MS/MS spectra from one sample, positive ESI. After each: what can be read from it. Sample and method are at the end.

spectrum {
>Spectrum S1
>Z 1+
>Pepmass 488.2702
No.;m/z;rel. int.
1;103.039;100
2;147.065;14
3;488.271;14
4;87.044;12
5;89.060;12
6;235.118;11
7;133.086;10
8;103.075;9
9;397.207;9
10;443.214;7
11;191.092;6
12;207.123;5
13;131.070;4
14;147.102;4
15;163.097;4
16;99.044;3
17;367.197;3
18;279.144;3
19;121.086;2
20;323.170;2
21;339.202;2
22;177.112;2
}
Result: C20H42NO12+; most likely C20H38O12 as [M+NH4]+. No structure assigned. Class: Carboxylic acids and derivatives. Estimated probability 0.90. Eluted at 3.9 min.
Assigned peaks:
- 488.271 = C20H42NO12+ precursor
- 443.214 = C18H35O12+ loss of C2H7N
- 397.207 = C17H33O10+ loss of C3H9NO2
- 235.118 = C10H19O6+
- 207.123 = C9H19O5+
- 191.092 = C8H15O5+
- 147.102 = C7H15O3+
- 147.065 = C6H11O4+
- 131.070 = C6H11O3+
- 103.075 = C5H11O2+
- 103.039 = C4H7O3+
- 89.060 = C4H9O2+
- 87.044 = C4H7O2+
Candidates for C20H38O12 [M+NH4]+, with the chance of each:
- CCOC(=O)COCCOCCOCCOCCOCCOCCOCCOCC(=O)O (in silico), p=15%
- COC(=O)CCOCCOCCOCCOCCOCCOCCOCCOCC(=O)O, p=13%
- COC(=O)COCCOCCOCCOCCOCCOCCOCCOCC(=O)OC, p=4%
- CC(=O)OCCOCCOCCOCCOCCOCCOCCOCCOCC(=O)O, p=3%
- not listed, p=65%

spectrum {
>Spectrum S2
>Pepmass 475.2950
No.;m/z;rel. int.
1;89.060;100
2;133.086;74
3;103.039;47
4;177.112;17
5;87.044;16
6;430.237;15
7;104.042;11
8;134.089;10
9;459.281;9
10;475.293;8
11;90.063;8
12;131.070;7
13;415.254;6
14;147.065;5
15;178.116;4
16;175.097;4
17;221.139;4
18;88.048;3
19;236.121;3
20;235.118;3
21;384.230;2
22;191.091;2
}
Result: C20H44NO11+; most likely C20H40O11 as [M+NH4]+. No structure assigned. The selected precursor is its M+1 isotope peak. Estimated probability 0.78. Eluted at 4.0 min.

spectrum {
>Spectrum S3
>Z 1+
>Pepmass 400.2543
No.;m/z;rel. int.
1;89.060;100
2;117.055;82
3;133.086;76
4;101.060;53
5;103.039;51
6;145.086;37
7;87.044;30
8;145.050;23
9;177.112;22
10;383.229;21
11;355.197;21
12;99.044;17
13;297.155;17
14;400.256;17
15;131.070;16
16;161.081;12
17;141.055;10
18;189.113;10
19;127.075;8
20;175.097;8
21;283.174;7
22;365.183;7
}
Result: C17H38NO9+; most likely C17H34O9 as [M+NH4]+. No structure assigned. Estimated probability 0.79. Eluted at 4.0 min.
Assigned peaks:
- 400.256 = C17H38NO9+ precursor
- 383.229 = C17H35O9+ loss of NH3
- 355.197 = C15H31O9+ loss of C2H7N
- 297.155 = C12H25O8+
- 283.174 = C12H27O7+
- 189.113 = C9H17O4+
- 177.112 = C8H17O4+
- 175.097 = C8H15O4+
- 161.081 = C7H13O4+
- 145.086 = C7H13O3+
- 145.050 = C6H9O4+
- 141.055 = C7H9O3+
- 131.070 = C6H11O3+
- 127.075 = C7H11O2+
- 117.055 = C5H9O3+
- 103.039 = C4H7O3+
- 101.060 = C5H9O2+
- 99.044 = C5H7O2+
- 89.060 = C4H9O2+
- 87.044 = C4H7O2+

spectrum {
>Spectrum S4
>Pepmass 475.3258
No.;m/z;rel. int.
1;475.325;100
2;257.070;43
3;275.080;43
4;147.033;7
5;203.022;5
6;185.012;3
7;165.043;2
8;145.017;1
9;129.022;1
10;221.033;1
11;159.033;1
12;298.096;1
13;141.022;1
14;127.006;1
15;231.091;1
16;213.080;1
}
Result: Composition C24H44N4NaO4+; not identified further. This ion alone may not settle the call. Eluted at 4.3 min.

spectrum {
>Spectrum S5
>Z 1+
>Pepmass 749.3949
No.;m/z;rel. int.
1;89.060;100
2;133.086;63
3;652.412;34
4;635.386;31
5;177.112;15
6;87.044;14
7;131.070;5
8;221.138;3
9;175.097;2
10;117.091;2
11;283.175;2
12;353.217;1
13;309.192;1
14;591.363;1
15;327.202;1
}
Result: Tentative composition C28H65N2O18S+. This ion alone may not settle the call. Estimated probability 0.77. Eluted at 4.6 min.
Assigned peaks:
- 177.112 = C8H17O4+
- 131.070 = C6H11O3+
- 89.060 = C4H9O2+
- 87.044 = C4H7O2+

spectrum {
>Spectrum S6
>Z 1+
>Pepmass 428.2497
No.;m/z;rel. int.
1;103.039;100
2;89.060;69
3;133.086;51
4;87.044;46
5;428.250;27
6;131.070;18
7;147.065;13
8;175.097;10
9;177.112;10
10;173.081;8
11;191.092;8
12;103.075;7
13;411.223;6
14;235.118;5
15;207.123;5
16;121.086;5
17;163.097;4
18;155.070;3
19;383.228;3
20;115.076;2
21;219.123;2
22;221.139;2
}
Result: C18H38NO10+; most likely C18H34O10 as [M+NH4]+. No structure assigned. Estimated probability 0.89. Eluted at 4.7 min.
Assigned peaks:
- 428.250 = C18H38NO10+ precursor
- 411.223 = C18H35O10+ loss of NH3
- 235.118 = C10H19O6+
- 207.123 = C9H19O5+
- 191.092 = C8H15O5+
- 177.112 = C8H17O4+
- 175.097 = C8H15O4+
- 173.081 = C8H13O4+
- 147.065 = C6H11O4+
- 131.070 = C6H11O3+
- 121.086 = C5H13O3+
- 103.075 = C5H11O2+
- 103.039 = C4H7O3+
- 89.060 = C4H9O2+
- 87.044 = C4H7O2+
Candidates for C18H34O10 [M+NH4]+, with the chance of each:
- O=C1COCCOCCOCCOCCOCCOCCOCCOCCO1 (in silico), p=19%
- not listed, p=81%

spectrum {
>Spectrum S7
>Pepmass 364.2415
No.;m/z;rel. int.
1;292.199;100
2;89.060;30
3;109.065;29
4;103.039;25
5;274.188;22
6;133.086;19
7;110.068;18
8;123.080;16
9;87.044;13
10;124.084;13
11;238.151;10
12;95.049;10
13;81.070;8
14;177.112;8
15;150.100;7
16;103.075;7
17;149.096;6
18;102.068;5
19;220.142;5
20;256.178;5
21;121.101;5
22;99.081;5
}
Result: Tentative composition C18H35O7+. The selected precursor is its M+1 isotope peak. Eluted at 5.0 min.

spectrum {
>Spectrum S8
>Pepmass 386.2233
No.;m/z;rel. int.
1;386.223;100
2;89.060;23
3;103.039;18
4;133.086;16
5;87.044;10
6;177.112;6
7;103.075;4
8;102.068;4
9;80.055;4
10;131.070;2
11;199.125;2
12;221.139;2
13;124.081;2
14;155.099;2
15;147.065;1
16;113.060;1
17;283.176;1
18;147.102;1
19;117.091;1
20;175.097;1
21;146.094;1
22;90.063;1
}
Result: Fragments with one fitting formula: 147.065 C6H11O4+, 131.070 C6H11O3+, 103.075 C5H11O2+, 103.039 C4H7O3+, 89.060 C4H9O2+, 87.044 C4H7O2+. Eluted at 5.0 min.

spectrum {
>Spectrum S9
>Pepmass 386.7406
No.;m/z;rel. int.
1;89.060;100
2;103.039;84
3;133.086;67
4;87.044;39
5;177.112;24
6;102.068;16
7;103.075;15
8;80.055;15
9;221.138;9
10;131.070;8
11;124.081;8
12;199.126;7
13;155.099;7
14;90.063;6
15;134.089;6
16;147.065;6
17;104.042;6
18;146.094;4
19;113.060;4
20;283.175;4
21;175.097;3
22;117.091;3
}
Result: Fragments with one fitting formula: 147.065 C6H11O4+, 131.070 C6H11O3+, 103.075 C5H11O2+, 103.039 C4H7O3+, 89.060 C4H9O2+, 87.044 C4H7O2+. Eluted at 5.1 min.

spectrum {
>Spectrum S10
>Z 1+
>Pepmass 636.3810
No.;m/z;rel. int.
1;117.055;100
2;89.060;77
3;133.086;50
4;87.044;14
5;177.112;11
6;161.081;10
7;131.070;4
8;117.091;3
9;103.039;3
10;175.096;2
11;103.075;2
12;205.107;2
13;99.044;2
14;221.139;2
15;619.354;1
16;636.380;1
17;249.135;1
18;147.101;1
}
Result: [M+NH4]+ of C27H54O15, probably COC(=O)COCCOCCOCCOCCOCCOCCOCCOCCOCCOCCOCCOCCO. Estimated probability 0.73. Eluted at 5.2 min.
Assigned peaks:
- 636.380 = C27H58NO15+ precursor
- 177.112 = C8H17O4+ (piece *CCOCCOCCOCCO)
- 161.081 = C7H13O4+
- 131.070 = C6H11O3+
- 117.055 = C5H9O3+
- 89.060 = C4H9O2+ (piece *CCOCCO)
- 87.044 = C4H7O2+
Candidates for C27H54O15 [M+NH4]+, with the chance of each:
- COC(=O)COCCOCCOCCOCCOCCOCCOCCOCCOCCOCCOCCOCCO, p=73%
- O=C(O)CCOCCOCCOCCOCCOCCOCCOCCOCCOCCOCCOCCOCCO, p=6%
- not listed, p=21%

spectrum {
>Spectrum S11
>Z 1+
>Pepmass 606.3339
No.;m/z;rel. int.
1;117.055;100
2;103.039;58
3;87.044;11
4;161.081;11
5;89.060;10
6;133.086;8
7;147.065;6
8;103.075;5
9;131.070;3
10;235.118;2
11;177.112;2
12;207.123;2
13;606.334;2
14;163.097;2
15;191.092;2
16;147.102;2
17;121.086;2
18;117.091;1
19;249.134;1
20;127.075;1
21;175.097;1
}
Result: [M+NH4]+ of C25H48O15, probably COC(=O)COCCOCCOCCOCCOCCOCCOCCOCCOCCOCCOCC(=O)O. Class: Carboxylic acids and derivatives. Estimated probability 0.71. Eluted at 5.3 min.
Assigned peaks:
- 606.334 = C25H52NO15+ precursor
- 161.081 = C7H13O4+ (piece *CCOCCOCC(=O)OC)
- 147.065 = C6H11O4+
- 117.055 = C5H9O3+ (piece *CCOCC(=O)OC)
- 103.075 = C5H11O2+
- 103.039 = C4H7O3+
- 89.060 = C4H9O2+
- 87.044 = C4H7O2+
Candidates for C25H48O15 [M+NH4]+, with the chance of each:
- COC(=O)COCCOCCOCCOCCOCCOCCOCCOCCOCCOCCOCC(=O)O, p=71%
- not listed, p=29%

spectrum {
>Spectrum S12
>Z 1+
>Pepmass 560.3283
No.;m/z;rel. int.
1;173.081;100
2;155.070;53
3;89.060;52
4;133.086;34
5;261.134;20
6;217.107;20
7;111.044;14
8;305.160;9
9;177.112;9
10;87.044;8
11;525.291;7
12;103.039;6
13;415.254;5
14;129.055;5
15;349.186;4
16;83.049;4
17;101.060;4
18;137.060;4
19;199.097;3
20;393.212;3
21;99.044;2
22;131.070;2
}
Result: Tentatively O=C(O)CCCCC(=O)OCCOCCOCCOCCOCCOCCOCCOCCOCCO or a related isomer (C24H46O13, [M+NH4]+). Estimated probability 0.51. Eluted at 5.3 min.
Assigned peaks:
- 525.291 = C24H45O12+ loss of H2O + NH3
- 415.254 = C18H39O10+
- 305.160 = C14H25O7+
- 261.134 = C12H21O6+
- 217.107 = C10H17O5+
- 177.112 = C8H17O4+
- 173.081 = C8H13O4+
- 155.070 = C8H11O3+
- 129.055 = C6H9O3+
- 111.044 = C6H7O2+
- 103.039 = C4H7O3+
- 89.060 = C4H9O2+
- 87.044 = C4H7O2+
- 83.049 = C5H7O+
Candidates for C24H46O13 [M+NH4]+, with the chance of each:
- O=C(O)CCCCC(=O)OCCOCCOCCOCCOCCOCCOCCOCCOCCO, p=41%
- not listed, p=59%

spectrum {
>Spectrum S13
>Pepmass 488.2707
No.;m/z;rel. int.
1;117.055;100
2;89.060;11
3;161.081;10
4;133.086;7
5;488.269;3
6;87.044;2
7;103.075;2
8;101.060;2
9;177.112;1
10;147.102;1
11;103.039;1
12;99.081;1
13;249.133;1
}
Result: C20H42NO12+; most likely C20H38O12 as [M+NH4]+. No structure assigned. Class: Carboxylic acids and derivatives. Estimated probability 0.98. Eluted at 5.5 min.
Assigned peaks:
- 488.269 = C20H42NO12+ precursor
- 161.081 = C7H13O4+
- 117.055 = C5H9O3+
- 89.060 = C4H9O2+
Candidates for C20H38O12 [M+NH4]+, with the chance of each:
- O=C(O)CCOCCOCCOCCOCCOCCOCCOCCOCCC(=O)O, p=30%
- COC(=O)COCCOCCOCCOCCOCCOCCOCCOCC(=O)OC, p=30%
- not listed, p=40%

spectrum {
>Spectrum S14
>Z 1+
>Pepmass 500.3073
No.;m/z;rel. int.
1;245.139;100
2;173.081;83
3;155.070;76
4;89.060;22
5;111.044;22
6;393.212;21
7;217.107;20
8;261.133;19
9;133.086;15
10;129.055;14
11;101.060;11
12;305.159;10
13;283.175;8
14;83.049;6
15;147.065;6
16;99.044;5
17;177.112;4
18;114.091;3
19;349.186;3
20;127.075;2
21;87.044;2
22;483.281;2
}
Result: Tentative composition C22H46NO11+. Estimated probability 0.57. Eluted at 5.7 min.
Assigned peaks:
- 283.175 = C12H27O7+
- 261.133 = C12H21O6+
- 245.139 = C12H21O5+
- 217.107 = C10H17O5+
- 173.081 = C8H13O4+
- 155.070 = C8H11O3+
- 147.065 = C6H11O4+
- 129.055 = C6H9O3+
- 111.044 = C6H7O2+
- 101.060 = C5H9O2+
- 99.044 = C5H7O2+
- 89.060 = C4H9O2+
- 83.049 = C5H7O+

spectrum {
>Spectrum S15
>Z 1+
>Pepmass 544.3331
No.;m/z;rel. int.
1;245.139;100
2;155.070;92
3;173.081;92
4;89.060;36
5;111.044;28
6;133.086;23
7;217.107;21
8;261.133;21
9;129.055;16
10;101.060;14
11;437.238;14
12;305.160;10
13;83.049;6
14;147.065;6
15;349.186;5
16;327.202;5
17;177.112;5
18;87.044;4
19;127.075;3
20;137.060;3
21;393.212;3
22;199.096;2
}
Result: Tentatively CCOCCOCCOCCOCCOCCOCCOCCOCCOC(=O)CCCCC(=O)O or a related isomer (C24H46O12, [M+NH4]+). Estimated probability 0.51. Eluted at 5.8 min.
Assigned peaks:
- 327.202 = C14H31O8+
- 261.133 = C12H21O6+
- 245.139 = C12H21O5+
- 217.107 = C10H17O5+
- 177.112 = C8H17O4+
- 173.081 = C8H13O4+
- 155.070 = C8H11O3+
- 147.065 = C6H11O4+
- 129.055 = C6H9O3+
- 111.044 = C6H7O2+
- 101.060 = C5H9O2+
- 89.060 = C4H9O2+
- 83.049 = C5H7O+
Candidates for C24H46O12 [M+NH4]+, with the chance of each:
- CCOCCOCCOCCOCCOCCOCCOCCOCCOC(=O)CCCCC(=O)O, p=37%
- not listed, p=63%

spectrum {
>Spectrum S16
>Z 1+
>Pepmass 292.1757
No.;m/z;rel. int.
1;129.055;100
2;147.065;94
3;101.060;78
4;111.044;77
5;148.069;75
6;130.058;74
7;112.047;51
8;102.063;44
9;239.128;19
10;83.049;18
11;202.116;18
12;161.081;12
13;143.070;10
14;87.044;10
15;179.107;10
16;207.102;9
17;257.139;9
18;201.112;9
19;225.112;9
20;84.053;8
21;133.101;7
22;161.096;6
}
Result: Tentative composition C13H26NO6+. Estimated probability 0.57. Eluted at 5.8 min.
Assigned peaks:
- 257.139 = C13H21O5+ loss of H2O + NH3
- 239.128 = C13H19O4+ loss of 2 H2O + NH3
- 225.112 = C12H17O4+ loss of CH9NO2
- 207.102 = C12H15O3+ loss of CH11NO3
- 201.112 = C10H17O4+ loss of C3H9NO2
- 179.107 = C11H15O2+
- 161.096 = C11H13O+
- 161.081 = C7H13O4+
- 147.065 = C6H11O4+
- 143.070 = C7H11O3+
- 129.055 = C6H9O3+
- 111.044 = C6H7O2+
- 101.060 = C5H9O2+
- 87.044 = C4H7O2+
- 83.049 = C5H7O+

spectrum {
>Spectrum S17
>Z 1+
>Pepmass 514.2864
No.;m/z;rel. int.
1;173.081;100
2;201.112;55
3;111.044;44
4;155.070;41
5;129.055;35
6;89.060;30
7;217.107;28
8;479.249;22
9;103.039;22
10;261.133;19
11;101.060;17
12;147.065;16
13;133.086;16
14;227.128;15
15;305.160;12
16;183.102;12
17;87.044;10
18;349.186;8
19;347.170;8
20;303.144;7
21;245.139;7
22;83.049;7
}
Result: Tentative composition C22H44NO12+. Estimated probability 0.81. Eluted at 5.9 min.
Assigned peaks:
- 479.249 = C22H39O11+ loss of H2O + NH3
- 349.186 = C16H29O8+
- 305.160 = C14H25O7+
- 261.133 = C12H21O6+
- 245.139 = C12H21O5+
- 227.128 = C12H19O4+
- 217.107 = C10H17O5+
- 201.112 = C10H17O4+
- 183.102 = C10H15O3+
- 173.081 = C8H13O4+
- 155.070 = C8H11O3+
- 147.065 = C6H11O4+
- 129.055 = C6H9O3+
- 111.044 = C6H7O2+
- 103.039 = C4H7O3+
- 101.060 = C5H9O2+
- 89.060 = C4H9O2+
- 87.044 = C4H7O2+
- 83.049 = C5H7O+

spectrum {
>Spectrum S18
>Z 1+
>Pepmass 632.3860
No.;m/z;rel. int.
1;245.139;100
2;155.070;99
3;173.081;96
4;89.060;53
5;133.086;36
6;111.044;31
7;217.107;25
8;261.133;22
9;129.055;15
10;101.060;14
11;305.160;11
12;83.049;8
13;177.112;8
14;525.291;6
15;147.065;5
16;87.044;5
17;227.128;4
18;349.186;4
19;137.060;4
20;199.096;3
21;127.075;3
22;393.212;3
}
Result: Tentatively CCOCCOCCOCCOCCOCCOCCOCCOCCOCCOCCOC(=O)CCCCC(=O)O or a related isomer (C28H54O14, [M+NH4]+). Estimated probability 0.50. Eluted at 6.0 min.
Assigned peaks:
- 305.160 = C14H25O7+
- 261.133 = C12H21O6+
- 245.139 = C12H21O5+
- 227.128 = C12H19O4+
- 217.107 = C10H17O5+
- 177.112 = C8H17O4+
- 173.081 = C8H13O4+
- 155.070 = C8H11O3+
- 147.065 = C6H11O4+
- 129.055 = C6H9O3+
- 111.044 = C6H7O2+
- 101.060 = C5H9O2+
- 89.060 = C4H9O2+
- 87.044 = C4H7O2+
- 83.049 = C5H7O+
Candidates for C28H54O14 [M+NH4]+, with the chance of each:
- CCOCCOCCOCCOCCOCCOCCOCCOCCOCCOCCOC(=O)CCCCC(=O)O, p=40%
- not listed, p=60%

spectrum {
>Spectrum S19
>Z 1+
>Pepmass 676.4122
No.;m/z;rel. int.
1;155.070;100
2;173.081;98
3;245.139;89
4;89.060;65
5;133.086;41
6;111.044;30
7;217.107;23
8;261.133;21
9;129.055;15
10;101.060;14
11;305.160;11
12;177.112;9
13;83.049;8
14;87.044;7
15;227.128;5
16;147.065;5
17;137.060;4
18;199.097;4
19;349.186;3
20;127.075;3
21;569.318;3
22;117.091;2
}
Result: Fragments with one fitting formula: 173.081 C8H13O4+, 155.070 C8H11O3+, 129.055 C6H9O3+, 111.044 C6H7O2+, 101.060 C5H9O2+, 89.060 C4H9O2+, 87.044 C4H7O2+, 83.049 C5H7O+. Formula candidates: C30H62NO15+ 0.36. Eluted at 6.1 min.

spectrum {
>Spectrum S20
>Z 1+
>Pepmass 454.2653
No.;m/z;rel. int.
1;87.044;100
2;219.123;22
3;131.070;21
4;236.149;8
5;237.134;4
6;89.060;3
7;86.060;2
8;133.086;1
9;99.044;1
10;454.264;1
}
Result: Formula candidates: C20H40NO10+ 0.90. The first would be C20H36O10 as [M+NH4]+. Under C20H40NO10+: main product ions: 237.134 C10H21O6+, 236.149 C10H22NO5+, 219.123 C10H19O5+, 131.070 C6H11O3+, 87.044 C4H7O2+. Eluted at 6.2 min.

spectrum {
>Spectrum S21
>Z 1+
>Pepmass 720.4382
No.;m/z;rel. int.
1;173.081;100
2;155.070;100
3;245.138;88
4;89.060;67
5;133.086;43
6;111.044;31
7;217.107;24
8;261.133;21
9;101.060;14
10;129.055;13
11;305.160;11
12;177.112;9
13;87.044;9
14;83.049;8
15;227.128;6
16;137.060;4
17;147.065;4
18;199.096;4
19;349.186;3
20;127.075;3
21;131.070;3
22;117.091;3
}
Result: Tentative composition C32H66NO16+. The call may need more than this one scan. Estimated probability 0.63. Eluted at 6.2 min.
Assigned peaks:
- 305.160 = C14H25O7+
- 261.133 = C12H21O6+
- 245.138 = C12H21O5+
- 227.128 = C12H19O4+
- 217.107 = C10H17O5+
- 177.112 = C8H17O4+
- 173.081 = C8H13O4+
- 155.070 = C8H11O3+
- 147.065 = C6H11O4+
- 137.060 = C8H9O2+
- 129.055 = C6H9O3+
- 111.044 = C6H7O2+
- 101.060 = C5H9O2+
- 89.060 = C4H9O2+
- 87.044 = C4H7O2+
- 83.049 = C5H7O+

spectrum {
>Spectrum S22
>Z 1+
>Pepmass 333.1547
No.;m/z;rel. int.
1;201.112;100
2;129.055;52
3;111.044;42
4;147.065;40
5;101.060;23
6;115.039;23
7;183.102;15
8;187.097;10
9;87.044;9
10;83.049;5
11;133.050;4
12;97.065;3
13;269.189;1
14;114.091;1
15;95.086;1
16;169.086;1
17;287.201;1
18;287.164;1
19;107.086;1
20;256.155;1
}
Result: C15H25O8+; most likely C15H24O8 as [M+H]+. No structure assigned. Estimated probability 0.89. Eluted at 6.2 min.
Assigned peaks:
- 201.112 = C10H17O4+
- 187.097 = C9H15O4+
- 183.102 = C10H15O3+
- 147.065 = C6H11O4+
- 133.050 = C5H9O4+
- 129.055 = C6H9O3+
- 115.039 = C5H7O3+
- 111.044 = C6H7O2+
- 101.060 = C5H9O2+
- 87.044 = C4H7O2+
- 83.049 = C5H7O+

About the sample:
Source given for the study: environmental samples
Mass spectrometer: Q Exactive
Study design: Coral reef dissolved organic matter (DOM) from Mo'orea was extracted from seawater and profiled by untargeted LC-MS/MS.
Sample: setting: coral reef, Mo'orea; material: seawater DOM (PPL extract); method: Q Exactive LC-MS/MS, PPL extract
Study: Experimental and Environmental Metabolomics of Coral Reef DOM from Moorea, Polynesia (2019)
